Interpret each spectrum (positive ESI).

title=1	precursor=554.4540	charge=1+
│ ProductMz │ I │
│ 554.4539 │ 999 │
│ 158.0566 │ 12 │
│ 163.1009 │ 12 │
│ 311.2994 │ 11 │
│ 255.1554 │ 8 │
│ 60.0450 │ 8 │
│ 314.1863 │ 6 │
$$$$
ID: Ion formula probably C34H61NNaO3+. This ion alone may not settle the call. Observed at 10.0 min.

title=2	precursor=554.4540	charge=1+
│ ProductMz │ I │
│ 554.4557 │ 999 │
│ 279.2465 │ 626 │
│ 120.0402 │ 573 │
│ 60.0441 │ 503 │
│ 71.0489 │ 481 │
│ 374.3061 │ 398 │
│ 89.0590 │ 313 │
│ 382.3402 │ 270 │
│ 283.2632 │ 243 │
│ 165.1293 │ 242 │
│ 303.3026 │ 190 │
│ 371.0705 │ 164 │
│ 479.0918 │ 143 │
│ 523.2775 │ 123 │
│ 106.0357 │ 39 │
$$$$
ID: Ion formula probably C34H61NNaO3+. This ion alone may not settle the call. Observed at 10.0 min.

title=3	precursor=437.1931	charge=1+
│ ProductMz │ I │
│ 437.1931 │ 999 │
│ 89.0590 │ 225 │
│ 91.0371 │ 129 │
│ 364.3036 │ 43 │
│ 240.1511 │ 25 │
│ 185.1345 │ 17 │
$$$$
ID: The ion is C24H30NaO6+. A better scan would help confirm this. Confidence 0.91. Observed at 10.0 min.

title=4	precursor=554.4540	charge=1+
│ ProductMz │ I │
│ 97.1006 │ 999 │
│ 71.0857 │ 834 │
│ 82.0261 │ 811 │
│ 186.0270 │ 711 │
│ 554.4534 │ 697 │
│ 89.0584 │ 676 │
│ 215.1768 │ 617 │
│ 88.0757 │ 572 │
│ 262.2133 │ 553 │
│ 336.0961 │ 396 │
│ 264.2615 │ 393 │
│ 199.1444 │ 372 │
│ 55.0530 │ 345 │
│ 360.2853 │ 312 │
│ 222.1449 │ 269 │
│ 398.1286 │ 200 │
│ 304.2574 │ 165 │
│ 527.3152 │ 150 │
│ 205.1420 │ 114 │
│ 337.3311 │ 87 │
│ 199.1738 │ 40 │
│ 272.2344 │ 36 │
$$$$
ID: Ion formula probably C34H61NNaO3+. This ion alone may not settle the call. Confidence 0.76. Observed at 10.0 min.

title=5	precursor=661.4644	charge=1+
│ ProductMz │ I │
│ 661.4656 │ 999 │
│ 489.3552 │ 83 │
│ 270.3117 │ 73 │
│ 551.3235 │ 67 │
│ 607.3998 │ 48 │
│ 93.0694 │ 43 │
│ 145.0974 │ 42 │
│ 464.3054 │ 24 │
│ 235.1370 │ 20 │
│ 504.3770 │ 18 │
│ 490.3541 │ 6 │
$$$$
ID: Ion formula probably C37H66NaO8+. Observed at 10.0 min.

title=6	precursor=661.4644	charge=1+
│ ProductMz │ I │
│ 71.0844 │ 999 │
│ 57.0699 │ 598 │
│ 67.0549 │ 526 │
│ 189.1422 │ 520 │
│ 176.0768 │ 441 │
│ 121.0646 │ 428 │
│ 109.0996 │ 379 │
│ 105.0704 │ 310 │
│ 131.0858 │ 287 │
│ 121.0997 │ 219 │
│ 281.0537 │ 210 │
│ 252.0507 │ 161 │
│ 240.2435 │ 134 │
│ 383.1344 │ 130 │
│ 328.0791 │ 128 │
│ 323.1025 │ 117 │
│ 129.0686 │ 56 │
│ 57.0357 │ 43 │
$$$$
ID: Ion formula probably C37H66NaO8+. A better scan would help confirm this. Confidence 0.74. Observed at 10.0 min.

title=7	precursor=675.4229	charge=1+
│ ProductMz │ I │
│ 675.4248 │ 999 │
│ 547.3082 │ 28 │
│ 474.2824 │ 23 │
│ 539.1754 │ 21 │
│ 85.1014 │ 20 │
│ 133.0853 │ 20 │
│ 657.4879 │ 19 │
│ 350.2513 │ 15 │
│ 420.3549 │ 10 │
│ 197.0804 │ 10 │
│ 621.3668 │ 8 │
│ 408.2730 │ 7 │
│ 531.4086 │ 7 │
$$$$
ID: Ion formula probably C40H60NaO7+. This ion alone may not settle the call. Observed at 10.0 min.

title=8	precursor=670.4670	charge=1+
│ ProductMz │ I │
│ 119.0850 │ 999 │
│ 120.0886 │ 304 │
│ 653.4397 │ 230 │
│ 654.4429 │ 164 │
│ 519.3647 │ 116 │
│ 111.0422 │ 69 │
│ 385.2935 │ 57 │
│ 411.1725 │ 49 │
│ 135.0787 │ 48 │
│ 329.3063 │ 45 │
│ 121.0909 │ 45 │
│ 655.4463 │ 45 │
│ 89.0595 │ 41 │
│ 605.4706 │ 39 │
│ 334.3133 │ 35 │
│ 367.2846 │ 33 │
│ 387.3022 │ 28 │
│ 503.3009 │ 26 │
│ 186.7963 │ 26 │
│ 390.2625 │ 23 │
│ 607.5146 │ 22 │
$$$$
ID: Fragment formulas: 653.4397 C40H61O7+, 519.3647 C31H51O6+, 119.0850 C9H11+. Ion formula probably C40H64NO7+. Confidence 0.77. Observed at 10.0 min.

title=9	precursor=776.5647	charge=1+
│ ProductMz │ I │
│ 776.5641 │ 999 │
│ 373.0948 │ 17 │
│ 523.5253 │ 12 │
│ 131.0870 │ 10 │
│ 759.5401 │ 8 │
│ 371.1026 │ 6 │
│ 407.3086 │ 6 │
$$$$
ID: Ion formula probably C43H79NNaO9+. A better scan would help confirm this. Observed at 10.0 min.

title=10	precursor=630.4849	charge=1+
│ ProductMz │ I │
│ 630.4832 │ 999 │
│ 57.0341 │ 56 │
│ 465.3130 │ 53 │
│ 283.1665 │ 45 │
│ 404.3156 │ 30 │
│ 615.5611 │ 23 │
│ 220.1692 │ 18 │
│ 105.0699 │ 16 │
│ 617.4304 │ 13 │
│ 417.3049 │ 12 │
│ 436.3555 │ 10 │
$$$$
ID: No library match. Formula: undetermined. Small ions: 105.0699 C8H9+, 57.0341 C3H5O+. Observed at 10.0 min.

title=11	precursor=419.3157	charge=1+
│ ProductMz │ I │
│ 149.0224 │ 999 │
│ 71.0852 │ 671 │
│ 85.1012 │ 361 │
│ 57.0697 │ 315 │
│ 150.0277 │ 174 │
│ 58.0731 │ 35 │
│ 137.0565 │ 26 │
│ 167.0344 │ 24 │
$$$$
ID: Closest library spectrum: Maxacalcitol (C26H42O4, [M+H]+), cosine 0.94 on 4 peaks; too weak to name it. Tentative formulas, best first: C26H43O4+ (score 0.86, explains 76%). Assuming C26H43O4+: fragment formulas: 149.0224 C8H5O3+, 85.1012 C6H13+, 71.0852 C5H11+, 57.0697 C4H9+. Observed at 10.0 min.

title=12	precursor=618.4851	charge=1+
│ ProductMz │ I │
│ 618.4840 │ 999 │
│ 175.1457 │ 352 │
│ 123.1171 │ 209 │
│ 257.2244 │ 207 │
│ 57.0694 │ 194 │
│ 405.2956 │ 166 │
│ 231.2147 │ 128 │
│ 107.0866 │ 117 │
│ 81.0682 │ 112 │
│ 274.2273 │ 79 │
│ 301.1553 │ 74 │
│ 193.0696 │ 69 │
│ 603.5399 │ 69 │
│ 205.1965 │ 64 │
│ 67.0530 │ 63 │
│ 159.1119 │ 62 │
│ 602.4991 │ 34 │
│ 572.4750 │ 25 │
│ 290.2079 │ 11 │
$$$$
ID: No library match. Formula: undetermined. Small ions: 123.1171 C9H15+, 57.0694 C4H9+. Observed at 10.1 min.

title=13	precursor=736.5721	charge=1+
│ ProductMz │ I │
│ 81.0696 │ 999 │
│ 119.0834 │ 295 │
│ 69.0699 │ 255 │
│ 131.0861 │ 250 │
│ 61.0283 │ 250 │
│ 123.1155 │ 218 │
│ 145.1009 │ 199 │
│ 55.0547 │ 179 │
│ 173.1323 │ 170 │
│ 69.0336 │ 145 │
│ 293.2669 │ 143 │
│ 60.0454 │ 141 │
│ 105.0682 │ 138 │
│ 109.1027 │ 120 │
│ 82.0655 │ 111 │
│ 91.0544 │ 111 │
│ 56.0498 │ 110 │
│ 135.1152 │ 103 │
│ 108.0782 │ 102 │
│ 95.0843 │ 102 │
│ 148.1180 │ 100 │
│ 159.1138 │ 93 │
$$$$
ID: Ion formula probably C43H78NO8+. A better scan would help confirm this. Confidence 0.79. Observed at 10.1 min.

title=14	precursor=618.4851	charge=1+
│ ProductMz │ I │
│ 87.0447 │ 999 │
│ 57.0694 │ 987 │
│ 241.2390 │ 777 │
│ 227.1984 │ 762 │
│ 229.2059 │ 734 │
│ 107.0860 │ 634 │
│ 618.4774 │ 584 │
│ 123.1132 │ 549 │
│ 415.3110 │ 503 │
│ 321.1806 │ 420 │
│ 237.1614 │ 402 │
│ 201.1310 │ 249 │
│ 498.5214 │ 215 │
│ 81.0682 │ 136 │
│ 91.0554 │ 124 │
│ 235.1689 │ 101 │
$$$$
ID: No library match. Formula: undetermined. Small ions: 107.0860 C8H11+, 57.0694 C4H9+. Observed at 10.1 min.

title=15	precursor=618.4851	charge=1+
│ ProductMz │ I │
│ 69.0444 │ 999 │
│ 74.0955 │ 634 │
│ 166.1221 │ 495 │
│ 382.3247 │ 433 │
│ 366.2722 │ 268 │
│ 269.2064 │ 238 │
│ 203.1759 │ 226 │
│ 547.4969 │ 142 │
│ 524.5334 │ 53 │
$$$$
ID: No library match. Formula: undetermined. Small ions: 74.0955 C4H12N+, 69.0444 C3H5N2+. Observed at 10.1 min.

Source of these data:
Organism: Tunicata
MS platform: 6545 Q-TOF LC/MS
Preparation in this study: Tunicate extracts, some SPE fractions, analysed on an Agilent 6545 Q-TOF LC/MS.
Method: Agilent 6545 Q-TOF LC/MS
Material: tunicate
Title: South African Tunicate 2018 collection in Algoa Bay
